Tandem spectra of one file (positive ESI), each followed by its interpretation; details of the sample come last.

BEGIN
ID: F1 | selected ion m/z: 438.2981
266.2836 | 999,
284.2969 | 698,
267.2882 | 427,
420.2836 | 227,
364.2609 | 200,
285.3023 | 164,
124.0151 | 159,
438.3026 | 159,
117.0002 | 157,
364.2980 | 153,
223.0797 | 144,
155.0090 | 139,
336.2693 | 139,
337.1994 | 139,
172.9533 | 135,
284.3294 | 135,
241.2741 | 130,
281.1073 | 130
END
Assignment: Tentatively the lipid LPE O-16:1 (C21H44NO6P, [M+H]+). tR 418 s.

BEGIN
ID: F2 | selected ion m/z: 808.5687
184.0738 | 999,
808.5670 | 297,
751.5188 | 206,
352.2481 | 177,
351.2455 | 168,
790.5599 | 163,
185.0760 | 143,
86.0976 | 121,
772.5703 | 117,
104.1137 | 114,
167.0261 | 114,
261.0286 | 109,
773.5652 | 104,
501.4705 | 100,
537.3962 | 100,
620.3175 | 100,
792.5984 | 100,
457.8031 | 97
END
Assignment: C42H83NO11P+; most likely C42H82NO11P as [M+H]+. No structure assigned. Likely class: Glycerophospholipids. tR 475 s.
Fragment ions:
- 808.5670 = C42H83NO11P+ (precursor)
- 790.5599 = C42H81NO10P+ loss of H2O
- 352.2481 = C20H34NO4+
- 184.0738 = C5H15NO4P+
Candidates, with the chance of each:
- CCCCCCCCCCCCCCCC(=O)OCC(COP(=O)([O-])OCC[N+](C)(C)C)OC(=O)CCCCCCCC1OOC(CCCCCCCC)O1 as [M+H]+ 0.45
- CCCCCCCCCCCCCCCC(=O)OCC(COP(=O)(O)OCC[N+](C)(C)C)OC(=O)CCCCCCCC1OOOC1CCCCCCCC as [M]+ 0.07
- something else 0.48

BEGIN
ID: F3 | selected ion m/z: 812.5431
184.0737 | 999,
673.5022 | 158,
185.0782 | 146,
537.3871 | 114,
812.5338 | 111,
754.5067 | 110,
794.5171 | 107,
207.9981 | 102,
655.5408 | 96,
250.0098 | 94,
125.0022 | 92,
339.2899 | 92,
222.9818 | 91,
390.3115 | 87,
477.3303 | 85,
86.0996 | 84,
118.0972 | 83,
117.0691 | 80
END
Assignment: Probably PC 36:5;O2, C44H78NO10P, as [M+H]+. tR 536 s.
Fragment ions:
- 812.5338 = C44H79NO10P+ (precursor)
- 655.5408 = C39H76O5P+
- 390.3115 = C21H45NO3P+
- 339.2899 = C21H39O3+
- 250.0098 = C7H9NO7P+
- 184.0737 = C5H15NO4P+
- 117.0691 = C9H9+

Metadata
Species: Mus musculus
Acquired on: maXis
Study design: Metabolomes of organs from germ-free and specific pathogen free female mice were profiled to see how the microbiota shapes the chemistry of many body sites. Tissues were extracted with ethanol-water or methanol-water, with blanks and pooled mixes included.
Run details: sex: female; genotype: germ free; method: extraction methanol-water (1:1); C18 positive ESI; health: healthy; extract: methanol-water (1:1)
Project: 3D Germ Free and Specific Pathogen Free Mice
